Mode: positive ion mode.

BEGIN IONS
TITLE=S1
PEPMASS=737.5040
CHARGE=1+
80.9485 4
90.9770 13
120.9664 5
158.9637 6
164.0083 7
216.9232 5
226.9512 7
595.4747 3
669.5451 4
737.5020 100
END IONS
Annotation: No formula scored well. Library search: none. Retention 4349 s.

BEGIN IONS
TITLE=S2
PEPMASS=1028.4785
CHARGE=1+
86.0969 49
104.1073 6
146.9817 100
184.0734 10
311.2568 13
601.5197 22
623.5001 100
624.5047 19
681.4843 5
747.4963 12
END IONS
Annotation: Fragments with one fitting formula: 104.1073 C5H14NO+, 86.0969 C5H12N+. No formula scored well. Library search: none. Retention 4046 s.

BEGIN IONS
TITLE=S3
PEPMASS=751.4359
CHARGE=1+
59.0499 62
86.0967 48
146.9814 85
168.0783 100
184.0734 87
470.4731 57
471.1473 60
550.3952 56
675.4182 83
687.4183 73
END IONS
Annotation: Fragments with one fitting formula: 86.0967 C5H12N+, 59.0499 C3H7O+. No formula scored well. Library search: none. Retention 4000 s.

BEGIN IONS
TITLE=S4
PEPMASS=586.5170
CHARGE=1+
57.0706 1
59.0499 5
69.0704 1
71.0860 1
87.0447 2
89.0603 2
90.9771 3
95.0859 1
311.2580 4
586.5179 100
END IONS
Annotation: Fragments with one fitting formula: 95.0859 C7H11+, 89.0603 C4H9O2+, 87.0447 C4H7O2+, 71.0860 C5H11+, 69.0704 C5H9+. No formula scored well. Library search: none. Retention 3998 s.

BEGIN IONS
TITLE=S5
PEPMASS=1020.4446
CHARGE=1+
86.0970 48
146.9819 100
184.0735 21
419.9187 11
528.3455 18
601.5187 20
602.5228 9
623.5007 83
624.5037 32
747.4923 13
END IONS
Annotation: Fragments with one fitting formula: 86.0970 C5H12N+. No formula scored well. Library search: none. Retention 4078 s.

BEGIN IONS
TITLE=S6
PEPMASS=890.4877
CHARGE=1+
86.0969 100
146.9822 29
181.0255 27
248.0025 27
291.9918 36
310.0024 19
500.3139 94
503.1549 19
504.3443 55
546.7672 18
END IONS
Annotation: Fragments with one fitting formula: 86.0969 C5H12N+. No formula scored well. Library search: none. Retention 3983 s.

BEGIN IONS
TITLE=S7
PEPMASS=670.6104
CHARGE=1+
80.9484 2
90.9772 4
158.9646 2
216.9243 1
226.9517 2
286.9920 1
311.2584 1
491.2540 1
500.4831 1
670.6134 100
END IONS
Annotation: Reads as inorganic or metal-containing ion. Retention 4331 s.

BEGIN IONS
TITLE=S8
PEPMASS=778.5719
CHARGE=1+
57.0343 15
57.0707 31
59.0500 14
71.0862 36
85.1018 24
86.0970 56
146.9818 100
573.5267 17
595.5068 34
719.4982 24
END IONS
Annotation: Best ion formula, uncertain: C43H82NNaO7P+. Retention 4109 s.
Fragment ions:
m/z 57.0343 C3H5O+
m/z 57.0707 C4H9+
m/z 59.0500 C3H7O+
m/z 71.0862 C5H11+
m/z 85.1018 C6H13+
m/z 86.0970 C5H12N+
m/z 146.9818 C2H5NaO4P+
m/z 573.5267 C38H69O3+
m/z 719.4982 C40H73NaO7P+ loss of C3H9N

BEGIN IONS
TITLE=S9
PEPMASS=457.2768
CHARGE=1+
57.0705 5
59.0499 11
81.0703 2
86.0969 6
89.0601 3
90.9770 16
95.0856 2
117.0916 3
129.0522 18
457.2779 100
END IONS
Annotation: Fragments with one fitting formula: 117.0916 C6H13O2+, 95.0856 C7H11+, 89.0601 C4H9O2+, 86.0969 C5H12N+, 81.0703 C6H9+, 57.0705 C4H9+. No formula scored well. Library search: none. Retention 4205 s.

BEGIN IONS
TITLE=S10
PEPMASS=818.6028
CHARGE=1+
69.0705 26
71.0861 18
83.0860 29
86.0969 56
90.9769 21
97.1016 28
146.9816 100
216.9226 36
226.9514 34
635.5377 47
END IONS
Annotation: Probably PC O-38:4, C46H86NO7P, as [M+Na]+. Retention 4338 s.
Fragment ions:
m/z 69.0705 C5H9+
m/z 71.0861 C5H11+
m/z 83.0860 C6H11+
m/z 86.0969 C5H12N+
m/z 97.1016 C7H13+
m/z 146.9816 C2H5NaO4P+

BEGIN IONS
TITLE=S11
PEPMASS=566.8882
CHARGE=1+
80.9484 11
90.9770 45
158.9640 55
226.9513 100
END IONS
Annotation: Reads as inorganic or metal-containing ion. Retention 4392 s.

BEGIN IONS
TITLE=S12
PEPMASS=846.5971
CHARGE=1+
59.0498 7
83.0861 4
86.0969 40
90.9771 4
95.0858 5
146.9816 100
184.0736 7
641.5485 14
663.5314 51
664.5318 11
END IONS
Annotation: Best ion formula, uncertain: C47H86NNaO8P+. Retention 4187 s.
Fragment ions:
m/z 59.0498 C3H7O+
m/z 83.0861 C6H11+
m/z 86.0969 C5H12N+
m/z 95.0858 C7H11+
m/z 146.9816 C2H5NaO4P+
m/z 641.5485 C40H74NaO4+

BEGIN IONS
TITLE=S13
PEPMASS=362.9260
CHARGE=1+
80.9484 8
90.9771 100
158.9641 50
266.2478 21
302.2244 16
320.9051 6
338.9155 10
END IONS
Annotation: Reads as inorganic or metal-containing ion. Retention 4366 s.

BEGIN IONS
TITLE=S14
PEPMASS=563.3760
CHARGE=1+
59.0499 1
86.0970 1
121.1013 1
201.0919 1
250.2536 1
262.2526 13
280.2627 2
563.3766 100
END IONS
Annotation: Best ion formula, uncertain: C27H56NaO10+. Another ion of the same compound would help confirm this. Retention 3968 s.

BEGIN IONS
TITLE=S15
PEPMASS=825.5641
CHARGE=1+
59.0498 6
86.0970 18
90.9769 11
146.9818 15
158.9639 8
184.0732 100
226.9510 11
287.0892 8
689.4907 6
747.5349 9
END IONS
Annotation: Fragments with one fitting formula: 86.0970 C5H12N+, 59.0498 C3H7O+. No formula scored well. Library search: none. Retention 4285 s.

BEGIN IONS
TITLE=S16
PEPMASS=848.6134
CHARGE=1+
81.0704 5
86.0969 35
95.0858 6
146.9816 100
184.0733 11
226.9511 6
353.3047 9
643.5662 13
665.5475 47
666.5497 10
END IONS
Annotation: Ion C47H88NNaO8P+, likely [M+Na]+ of C47H88NO8P; structure open. Class: Glycerophospholipids. Retention 4273 s.
Fragment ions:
m/z 81.0704 C6H9+
m/z 86.0969 C5H12N+
m/z 95.0858 C7H11+
m/z 146.9816 C2H5NaO4P+
m/z 353.3047 C20H42NaO3+

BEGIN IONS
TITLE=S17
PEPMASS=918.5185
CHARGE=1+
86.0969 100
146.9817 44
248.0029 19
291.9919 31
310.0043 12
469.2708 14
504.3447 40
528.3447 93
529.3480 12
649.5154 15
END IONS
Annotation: Fragments with one fitting formula: 86.0969 C5H12N+. No formula scored well. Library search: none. Retention 4111 s.

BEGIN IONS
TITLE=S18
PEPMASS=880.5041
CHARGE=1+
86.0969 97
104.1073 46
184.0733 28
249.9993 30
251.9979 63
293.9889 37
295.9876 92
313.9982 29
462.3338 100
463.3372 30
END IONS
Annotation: Fragments with one fitting formula: 104.1073 C5H14NO+, 86.0969 C5H12N+. No formula scored well. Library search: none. Retention 4025 s.

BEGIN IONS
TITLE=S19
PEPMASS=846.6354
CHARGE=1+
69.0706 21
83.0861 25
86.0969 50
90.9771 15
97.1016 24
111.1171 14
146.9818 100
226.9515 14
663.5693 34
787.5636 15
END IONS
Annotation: Best ion formula, uncertain: C48H90NNaO7P+. This spectrum alone may not be enough to confirm it. Retention 4365 s.
Fragment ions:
m/z 69.0706 C5H9+
m/z 83.0861 C6H11+
m/z 86.0969 C5H12N+
m/z 97.1016 C7H13+
m/z 111.1171 C8H15+
m/z 146.9818 C2H5NaO4P+
m/z 787.5636 C45H81NaO7P+ loss of C3H9N

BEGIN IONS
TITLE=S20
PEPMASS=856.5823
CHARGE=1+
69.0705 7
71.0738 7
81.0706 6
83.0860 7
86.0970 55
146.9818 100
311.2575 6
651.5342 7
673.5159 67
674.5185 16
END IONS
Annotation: Probably PC 40:6, C48H84NO8P, as [M+Na]+. Retention 4083 s.
Fragment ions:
m/z 69.0705 C5H9+
m/z 81.0706 C6H9+
m/z 83.0860 C6H11+
m/z 86.0970 C5H12N+
m/z 146.9818 C2H5NaO4P+
m/z 311.2575 C17H36NaO3+
m/z 673.5159 C36H75NaO7P+

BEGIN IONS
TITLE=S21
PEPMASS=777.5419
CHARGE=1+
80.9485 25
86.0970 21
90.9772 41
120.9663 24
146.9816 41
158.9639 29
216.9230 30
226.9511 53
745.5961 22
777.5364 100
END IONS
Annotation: Fragments with one fitting formula: 86.0970 C5H12N+. No formula scored well. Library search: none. Retention 4399 s.

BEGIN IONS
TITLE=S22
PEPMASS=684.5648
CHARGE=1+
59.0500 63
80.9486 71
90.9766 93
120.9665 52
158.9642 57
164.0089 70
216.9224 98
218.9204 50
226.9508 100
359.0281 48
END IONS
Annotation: Reads as inorganic or metal-containing ion. Retention 4292 s.

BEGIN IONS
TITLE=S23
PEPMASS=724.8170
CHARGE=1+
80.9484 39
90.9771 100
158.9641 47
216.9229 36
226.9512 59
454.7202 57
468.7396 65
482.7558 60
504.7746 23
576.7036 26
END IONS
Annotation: No formula scored well. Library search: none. Retention 4358 s.

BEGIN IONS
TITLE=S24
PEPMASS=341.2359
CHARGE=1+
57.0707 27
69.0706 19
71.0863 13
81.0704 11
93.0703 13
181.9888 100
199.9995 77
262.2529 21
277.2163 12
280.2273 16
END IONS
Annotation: Fragments with one fitting formula: 93.0703 C7H9+, 81.0704 C6H9+, 71.0863 C5H11+, 69.0706 C5H9+. No formula scored well. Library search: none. Retention 4044 s.

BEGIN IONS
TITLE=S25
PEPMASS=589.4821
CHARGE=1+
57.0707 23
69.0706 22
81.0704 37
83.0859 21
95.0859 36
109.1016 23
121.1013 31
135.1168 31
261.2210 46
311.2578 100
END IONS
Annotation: Fragments with one fitting formula: 135.1168 C10H15+, 121.1013 C9H13+, 109.1016 C8H13+, 95.0859 C7H11+, 83.0859 C6H11+, 81.0704 C6H9+, 69.0706 C5H9+. No formula scored well. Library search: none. Retention 3988 s.

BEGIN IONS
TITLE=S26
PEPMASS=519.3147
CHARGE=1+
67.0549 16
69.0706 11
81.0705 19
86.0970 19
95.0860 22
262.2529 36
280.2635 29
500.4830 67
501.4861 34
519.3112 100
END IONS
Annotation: Fragments with one fitting formula: 95.0860 C7H11+, 86.0970 C5H12N+, 81.0705 C6H9+, 69.0706 C5H9+, 67.0549 C5H7+. No formula scored well. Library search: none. Retention 4073 s.

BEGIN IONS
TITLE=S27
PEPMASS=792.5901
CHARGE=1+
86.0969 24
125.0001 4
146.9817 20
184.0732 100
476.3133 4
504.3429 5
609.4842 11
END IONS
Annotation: Probably PC O-38:6, C46H82NO7P, as [M+H]+. A better scan would help confirm this. Retention 4000 s.
Fragment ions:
m/z 86.0969 C5H12N+
m/z 125.0001 C2H6O4P+
m/z 184.0732 C5H15NO4P+
m/z 476.3133 C24H47NO6P+

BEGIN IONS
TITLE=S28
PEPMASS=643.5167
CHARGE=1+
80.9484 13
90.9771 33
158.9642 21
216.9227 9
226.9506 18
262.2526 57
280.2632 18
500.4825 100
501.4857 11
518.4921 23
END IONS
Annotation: Tentatively CCCCCCCCCC=CCCC=CC(O)C(COP(=O)(O)CCN)NC(=O)CCCCCCCCCCCCCCC or a related isomer (C36H71N2O5P, [M+H]+). Retention 4387 s.

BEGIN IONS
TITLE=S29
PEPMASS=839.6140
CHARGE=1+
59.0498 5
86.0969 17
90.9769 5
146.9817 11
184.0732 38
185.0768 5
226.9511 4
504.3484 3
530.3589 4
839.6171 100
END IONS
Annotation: Fragments with one fitting formula: 86.0969 C5H12N+, 59.0498 C3H7O+. No formula scored well. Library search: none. Retention 4215 s.

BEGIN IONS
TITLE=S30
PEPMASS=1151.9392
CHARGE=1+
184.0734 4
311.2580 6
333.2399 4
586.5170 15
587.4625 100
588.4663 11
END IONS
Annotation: Ion formula C70H128NaO10+; adduct and structure open. Another ion of the same compound would help confirm this. Some main peaks are unassigned, so the spectrum may be mixed. Retention 4003 s.

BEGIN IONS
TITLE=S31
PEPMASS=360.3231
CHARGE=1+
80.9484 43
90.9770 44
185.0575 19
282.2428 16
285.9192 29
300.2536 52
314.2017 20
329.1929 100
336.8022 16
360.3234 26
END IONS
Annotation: No formula scored well. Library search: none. Retention 4359 s.

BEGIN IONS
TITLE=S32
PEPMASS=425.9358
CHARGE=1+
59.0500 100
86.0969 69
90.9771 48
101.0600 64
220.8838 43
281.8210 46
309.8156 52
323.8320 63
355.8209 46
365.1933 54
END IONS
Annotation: Reads as inorganic or metal-containing ion. Retention 4351 s.

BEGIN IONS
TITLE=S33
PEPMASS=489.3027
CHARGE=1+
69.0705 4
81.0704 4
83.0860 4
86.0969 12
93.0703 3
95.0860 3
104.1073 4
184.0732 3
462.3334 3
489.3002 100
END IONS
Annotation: Fragments with one fitting formula: 104.1073 C5H14NO+, 95.0860 C7H11+, 93.0703 C7H9+, 86.0969 C5H12N+, 83.0860 C6H11+, 81.0704 C6H9+, 69.0705 C5H9+. No formula scored well. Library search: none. Retention 4029 s.

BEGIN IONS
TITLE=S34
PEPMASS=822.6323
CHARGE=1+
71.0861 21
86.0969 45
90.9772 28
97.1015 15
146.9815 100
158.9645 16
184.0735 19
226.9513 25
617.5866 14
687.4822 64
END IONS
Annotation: Best ion formula, uncertain: C46H90NNaO7P+. Class: Glycerophospholipids. Retention 4392 s.
Fragment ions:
m/z 71.0861 C5H11+
m/z 86.0969 C5H12N+
m/z 97.1015 C7H13+
m/z 146.9815 C2H5NaO4P+

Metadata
Sample origin: Bathymodiolus puteoserpentis
Mass spectrometer: Q Exactive
Preparation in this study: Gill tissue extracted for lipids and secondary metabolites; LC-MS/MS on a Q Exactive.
Material: gill tissue
Dataset: Bathymodiolus comp
